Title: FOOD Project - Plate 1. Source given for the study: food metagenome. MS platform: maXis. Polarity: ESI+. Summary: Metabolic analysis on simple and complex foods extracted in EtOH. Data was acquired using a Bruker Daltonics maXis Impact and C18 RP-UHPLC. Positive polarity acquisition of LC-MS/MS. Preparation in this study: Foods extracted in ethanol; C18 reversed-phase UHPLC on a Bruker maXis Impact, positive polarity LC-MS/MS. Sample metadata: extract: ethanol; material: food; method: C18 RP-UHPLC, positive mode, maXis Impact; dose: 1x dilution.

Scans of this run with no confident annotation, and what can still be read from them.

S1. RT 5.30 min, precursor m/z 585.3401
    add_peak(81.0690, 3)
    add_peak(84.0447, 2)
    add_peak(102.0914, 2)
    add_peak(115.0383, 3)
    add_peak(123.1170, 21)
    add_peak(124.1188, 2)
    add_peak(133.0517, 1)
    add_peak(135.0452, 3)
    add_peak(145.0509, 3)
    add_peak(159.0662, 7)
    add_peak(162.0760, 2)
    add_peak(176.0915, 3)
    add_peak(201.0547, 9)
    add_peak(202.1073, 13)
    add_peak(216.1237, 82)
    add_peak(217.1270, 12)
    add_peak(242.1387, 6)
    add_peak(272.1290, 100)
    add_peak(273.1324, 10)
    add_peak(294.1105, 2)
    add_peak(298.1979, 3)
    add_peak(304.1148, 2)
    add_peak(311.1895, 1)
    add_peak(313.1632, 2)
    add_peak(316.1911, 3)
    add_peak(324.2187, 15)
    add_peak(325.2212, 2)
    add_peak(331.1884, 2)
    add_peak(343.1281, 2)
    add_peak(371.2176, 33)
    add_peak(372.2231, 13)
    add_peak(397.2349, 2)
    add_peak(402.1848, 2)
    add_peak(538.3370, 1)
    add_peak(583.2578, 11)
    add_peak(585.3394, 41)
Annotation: Low-mass fragments fit 123.1170 C9H15+. Tentative formulas, best first: C29H49N2O10+ (score 0.42, explains 88%).

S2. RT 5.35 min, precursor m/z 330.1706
    add_peak(84.0801, 2)
    add_peak(85.0308, 4)
    add_peak(86.0970, 10) [C5H12N+]
    add_peak(103.0528, 4)
    add_peak(112.0754, 7) [C6H10NO+]
    add_peak(119.0501, 5) [C8H7O+]
    add_peak(129.0695, 3)
    add_peak(131.0495, 22) [C9H7O+]
    add_peak(135.0440, 100) [C8H7O2+]
    add_peak(136.0483, 6)
    add_peak(137.0607, 11) [C8H9O2+]
    add_peak(144.1031, 2)
    add_peak(147.0461, 5)
    add_peak(149.0248, 6)
    add_peak(149.0593, 6) [C9H9O2+]
    add_peak(154.1201, 5)
    add_peak(161.0617, 15)
    add_peak(169.0662, 4) [C12H9O+]
    add_peak(173.0609, 3)
    add_peak(174.0581, 2)
    add_peak(175.0373, 5)
    add_peak(182.1207, 3)
    add_peak(185.0604, 3)
    add_peak(187.0773, 4)
    add_peak(201.0556, 13) [C12H9O3+]
    add_peak(202.0586, 3)
    add_peak(215.0718, 2)
    add_peak(217.0865, 6) [C13H13O3+]
    add_peak(245.0846, 4)
    add_peak(277.1819, 3)
    add_peak(286.1440, 8) [C17H20NO3+]
Annotation: C19H24NO4+; most likely C19H23NO4 as [M+H]+. No structure assigned. (p = 0.86)

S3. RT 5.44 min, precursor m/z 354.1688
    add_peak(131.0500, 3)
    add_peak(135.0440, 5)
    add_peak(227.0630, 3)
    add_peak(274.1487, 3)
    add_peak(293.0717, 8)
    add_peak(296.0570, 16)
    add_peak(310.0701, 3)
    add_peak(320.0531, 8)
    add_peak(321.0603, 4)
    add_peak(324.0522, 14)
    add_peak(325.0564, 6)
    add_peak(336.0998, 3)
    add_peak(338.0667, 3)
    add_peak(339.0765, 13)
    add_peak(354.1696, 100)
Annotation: The ion is C19H25NNaO4+. This ion alone may not settle the call.

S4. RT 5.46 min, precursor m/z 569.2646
    add_peak(296.1266, 100) [C16H19NNaO3+]
    add_peak(297.1300, 18)
    add_peak(298.1311, 2)
    add_peak(314.1372, 19) [C16H21NNaO4+]
    add_peak(315.1411, 4)
Annotation: Best ion formula, uncertain: C32H38N2NaO6+. (p = 0.81)

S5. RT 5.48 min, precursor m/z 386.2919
    add_peak(81.0714, 16)
    add_peak(83.0851, 9) [C6H11+]
    add_peak(85.0269, 6)
    add_peak(95.0859, 44) [C7H11+]
    add_peak(97.1004, 9) [C7H13+]
    add_peak(109.1005, 46) [C8H13+]
    add_peak(110.1028, 4)
    add_peak(114.0660, 11)
    add_peak(123.1165, 15) [C9H15+]
    add_peak(135.0435, 11) [C8H7O2+]
    add_peak(144.1021, 16) [C7H14NO2+]
    add_peak(145.0506, 4) [C6H9O4+]
    add_peak(165.1644, 13) [C12H21+]
    add_peak(166.1665, 4)
    add_peak(183.1762, 23)
    add_peak(202.1003, 4)
    add_peak(229.1109, 24)
    add_peak(230.1168, 12)
    add_peak(231.1261, 6)
    add_peak(274.1442, 4)
    add_peak(297.1197, 4)
    add_peak(358.2029, 4)
    add_peak(386.2905, 100) [C21H40NO5+ (precursor)]
Annotation: C21H40NO5+; most likely C21H39NO5 as [M+H]+. No structure assigned. (p = 0.81)

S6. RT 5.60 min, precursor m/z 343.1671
    add_peak(84.0815, 6) [C5H10N+]
    add_peak(112.0770, 10) [C6H10NO+]
    add_peak(135.0435, 13) [C8H7O2+]
    add_peak(143.0548, 6)
    add_peak(155.0511, 7)
    add_peak(159.0463, 7)
    add_peak(183.0440, 17) [C12H7O2+]
    add_peak(185.0605, 11) [C12H9O2+]
    add_peak(190.0723, 6)
    add_peak(195.1400, 16)
    add_peak(199.0087, 6)
    add_peak(201.0566, 25)
    add_peak(210.0955, 8)
    add_peak(213.0549, 18) [C13H9O3+]
    add_peak(227.1188, 58) [C14H15N2O+]
    add_peak(228.1277, 11) [C14H16N2O+•]
    add_peak(237.0437, 6)
    add_peak(239.0266, 9)
    add_peak(240.0919, 15)
    add_peak(241.1340, 8) [C15H17N2O+]
    add_peak(247.0280, 6)
    add_peak(248.0856, 6)
    add_peak(252.0264, 7)
    add_peak(253.0406, 8)
    add_peak(255.1142, 100) [C15H15N2O2+]
    add_peak(256.1161, 13)
    add_peak(265.0343, 10)
    add_peak(269.1331, 10)
    add_peak(286.1401, 13)
    add_peak(297.1255, 19) [C17H17N2O3+]
    add_peak(298.1489, 11)
    add_peak(305.1193, 22)
    add_peak(312.0904, 12)
    add_peak(314.1295, 13)
    add_peak(330.1019, 20)
    add_peak(332.1188, 26)
Annotation: C19H23N2O4+; most likely C19H22N2O4 as [M+H]+. No structure assigned. (p = 0.78)

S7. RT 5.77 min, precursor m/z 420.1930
    add_peak(225.1030, 4) [C14H13N2O+]
    add_peak(237.1025, 6) [C15H13N2O+]
    add_peak(238.1107, 7)
    add_peak(239.1190, 10) [C15H15N2O+]
    add_peak(240.1236, 3)
    add_peak(251.1194, 9) [C16H15N2O+]
    add_peak(315.1489, 4)
    add_peak(316.1510, 4)
    add_peak(317.1537, 5) [C22H21O2+]
    add_peak(318.1600, 4) [C20H20N3O+]
    add_peak(330.1231, 8) [C20H16N3O2+]
    add_peak(331.1692, 6) [C23H23O2+]
    add_peak(332.1408, 6) [C20H18N3O2+]
    add_peak(332.1793, 6)
    add_peak(343.1379, 4)
    add_peak(344.1403, 12) [C21H18N3O2+]
    add_peak(345.1471, 30)
    add_peak(346.1530, 13)
    add_peak(358.1552, 5) [C22H20N3O2+]
    add_peak(359.1621, 18) [C22H21N3O2+•]
    add_peak(360.1715, 93) [C22H22N3O2+]
    add_peak(361.1751, 23)
    add_peak(362.1579, 4)
    add_peak(372.1340, 5) [C22H18N3O3+]
    add_peak(374.1864, 4) [C23H24N3O2+]
    add_peak(377.1759, 13)
    add_peak(378.1785, 5)
    add_peak(387.1604, 31) [C23H21N3O3+•]
    add_peak(388.1625, 11)
    add_peak(390.1482, 19) [C22H20N3O4+]
    add_peak(391.1519, 7)
    add_peak(402.1825, 22) [C24H24N3O3+]
    add_peak(404.1632, 12) [C23H22N3O4+]
    add_peak(405.1707, 100) [C23H23N3O4+•]
    add_peak(406.1736, 24)
    add_peak(420.1937, 24) [C24H26N3O4+ (precursor)]
Annotation: C24H26N3O4+; most likely C24H25N3O4 as [M+H]+. No structure assigned. (p = 0.88)

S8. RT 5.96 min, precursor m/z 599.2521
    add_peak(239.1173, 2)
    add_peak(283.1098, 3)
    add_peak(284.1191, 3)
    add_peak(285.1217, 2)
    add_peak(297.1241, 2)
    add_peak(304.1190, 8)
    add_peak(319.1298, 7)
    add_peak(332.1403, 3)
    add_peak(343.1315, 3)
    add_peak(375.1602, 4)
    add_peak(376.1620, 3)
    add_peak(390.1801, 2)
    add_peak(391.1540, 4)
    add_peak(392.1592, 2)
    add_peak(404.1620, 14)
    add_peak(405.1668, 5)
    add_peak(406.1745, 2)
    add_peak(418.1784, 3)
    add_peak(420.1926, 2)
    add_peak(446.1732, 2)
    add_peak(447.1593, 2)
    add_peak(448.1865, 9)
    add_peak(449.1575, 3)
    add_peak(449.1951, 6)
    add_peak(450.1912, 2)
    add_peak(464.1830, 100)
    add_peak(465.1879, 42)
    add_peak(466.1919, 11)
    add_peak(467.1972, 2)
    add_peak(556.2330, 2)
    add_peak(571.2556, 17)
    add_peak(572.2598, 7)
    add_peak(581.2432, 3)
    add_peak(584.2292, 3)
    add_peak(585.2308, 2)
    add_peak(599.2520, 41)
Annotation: Precursor loses CO to 571.2556. Tentative formulas, best first: C33H35N4O7+ (score 0.20, explains 96%).

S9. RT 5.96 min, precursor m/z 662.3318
    add_peak(106.0656, 5) [C7H8N+]
    add_peak(119.0860, 4)
    add_peak(122.0603, 22) [C7H8NO+]
    add_peak(131.0857, 5) [C10H11+]
    add_peak(133.1016, 3)
    add_peak(134.0602, 4)
    add_peak(140.0710, 18) [C7H10NO2+]
    add_peak(147.1180, 4)
    add_peak(152.0710, 33) [C8H10NO2+]
    add_peak(153.0739, 5)
    add_peak(159.1172, 4) [C12H15+]
    add_peak(170.0818, 11) [C8H12NO3+]
    add_peak(188.0924, 81) [C8H14NO4+]
    add_peak(189.0962, 8)
    add_peak(206.1035, 19) [C8H16NO5+]
    add_peak(220.0376, 13) [C7H11NO5P+]
    add_peak(276.0647, 5)
    add_peak(294.0742, 17) [C10H17NO7P+]
    add_peak(324.0826, 3)
    add_peak(359.2597, 100) [C23H35O3+]
    add_peak(360.2621, 26)
    add_peak(361.2665, 4)
    add_peak(376.2863, 3)
    add_peak(380.1840, 4) [C16H31NO7P+]
    add_peak(560.2786, 23) [C30H43NO7P+]
    add_peak(561.2825, 8)
    add_peak(578.2892, 67) [C30H45NO8P+]
    add_peak(579.2929, 24)
    add_peak(580.2947, 4)
    add_peak(590.2913, 4)
    add_peak(608.3003, 13) [C31H47NO9P+]
    add_peak(609.3004, 4)
    add_peak(626.3103, 16) [C31H49NO10P+]
    add_peak(627.3156, 7)
    add_peak(644.3188, 4)
    add_peak(662.3316, 5) [C31H53NO12P+ (precursor)]
Annotation: Best ion formula, uncertain: C31H53NO12P+. (p = 0.67).
Candidates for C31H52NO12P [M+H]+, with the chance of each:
  CCC=CCC=CCC=CCC=CCC=CCCCC(=O)OCC(O)COP(=O)(O)OCCNCC1(O)OCC(O)C(O)C1O (in silico), p=11%
  CCC=CCC=CCC=CCC=CCC=CCCCC(=O)OC(CO)COP(=O)(O)OCCNCC1(O)OCC(O)C(O)C1O (in silico), p=5%
  something else, p=84%

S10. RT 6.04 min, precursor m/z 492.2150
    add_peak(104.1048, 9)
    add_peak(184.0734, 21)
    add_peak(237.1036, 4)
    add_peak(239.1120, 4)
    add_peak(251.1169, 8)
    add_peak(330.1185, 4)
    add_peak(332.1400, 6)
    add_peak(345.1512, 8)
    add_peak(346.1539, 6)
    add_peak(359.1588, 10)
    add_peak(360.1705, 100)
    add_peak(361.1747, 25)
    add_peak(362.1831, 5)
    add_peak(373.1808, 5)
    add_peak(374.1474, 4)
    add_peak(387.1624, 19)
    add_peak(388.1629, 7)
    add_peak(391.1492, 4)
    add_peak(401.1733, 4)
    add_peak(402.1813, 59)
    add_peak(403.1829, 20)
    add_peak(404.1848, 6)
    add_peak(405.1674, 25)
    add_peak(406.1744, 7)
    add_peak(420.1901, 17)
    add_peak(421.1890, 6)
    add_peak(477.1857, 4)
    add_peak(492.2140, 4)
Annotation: Precursor loses C5H8O4 to 360.1705. Tentative formulas, best first: C27H30N3O6+ (score 0.12, explains 90%).

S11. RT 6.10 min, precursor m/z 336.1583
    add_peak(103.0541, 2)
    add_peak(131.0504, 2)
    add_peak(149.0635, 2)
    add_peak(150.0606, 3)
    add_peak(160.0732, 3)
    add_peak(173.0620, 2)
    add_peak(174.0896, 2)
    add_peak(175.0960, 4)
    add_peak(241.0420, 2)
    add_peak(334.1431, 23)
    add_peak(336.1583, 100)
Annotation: The ion is C19H23NNaO3+. This ion alone may not settle the call.

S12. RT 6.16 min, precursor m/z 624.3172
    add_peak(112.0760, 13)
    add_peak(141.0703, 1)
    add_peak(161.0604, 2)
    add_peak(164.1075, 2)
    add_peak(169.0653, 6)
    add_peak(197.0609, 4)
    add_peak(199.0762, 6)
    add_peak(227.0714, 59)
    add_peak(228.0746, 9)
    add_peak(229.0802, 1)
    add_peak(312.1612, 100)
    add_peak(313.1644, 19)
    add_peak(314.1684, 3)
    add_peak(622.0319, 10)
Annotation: Tentative formulas, best first: C35H46NO9+ (score 0.12, explains 87%).

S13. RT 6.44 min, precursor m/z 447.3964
    add_peak(85.0289, 1)
    add_peak(118.0869, 2)
    add_peak(151.1108, 2)
    add_peak(168.1425, 2)
    add_peak(224.2017, 100) [C14H26NO+]
    add_peak(225.2062, 19)
    add_peak(226.2105, 2)
    add_peak(343.1476, 2)
    add_peak(345.1504, 20)
    add_peak(346.1508, 5)
    add_peak(359.1624, 3)
    add_peak(360.1731, 22)
    add_peak(361.1780, 6)
    add_peak(362.1773, 1)
    add_peak(373.1858, 1)
    add_peak(374.1827, 1)
    add_peak(402.1799, 4)
    add_peak(445.3190, 3)
Annotation: Tentatively the lipid FA 10:2 amide of isobutylamine (C14H25NO, [2M+H]+). This ion alone may not settle the call. (p = 0.53)

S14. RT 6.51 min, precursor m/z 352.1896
    add_peak(98.0591, 2)
    add_peak(126.0921, 2) [C7H12NO+]
    add_peak(133.1007, 3) [C10H13+]
    add_peak(135.0444, 13) [C8H7O2+]
    add_peak(135.1146, 2)
    add_peak(215.1093, 1)
    add_peak(232.1714, 1) [C15H22NO+]
    add_peak(255.1430, 3)
    add_peak(311.1865, 3) [C18H26NNaO2+•]
    add_peak(329.2004, 3) [C20H27NO3+•]
    add_peak(352.1900, 100) [C20H27NNaO3+ (precursor)]
Annotation: Best ion formula, uncertain: C20H27NNaO3+. This ion alone may not settle the call. (p = 0.74)

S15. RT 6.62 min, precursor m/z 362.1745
    add_peak(173.0611, 2) [C11H9O2+]
    add_peak(201.0786, 2)
    add_peak(201.1137, 28) [C11H16NNaO+•]
    add_peak(202.1171, 3)
    add_peak(219.1227, 4)
    add_peak(362.1737, 100) [C21H25NNaO3+ (precursor)]
Annotation: [M+Na]+ of C21H25NO3; best candidate, uncertain: Dehydropipernonaline, O=C(C=CC=CCCC=Cc1ccc2c(c1)OCO2)N1CCCCC1. This ion alone may not settle the call. (p = 0.58)
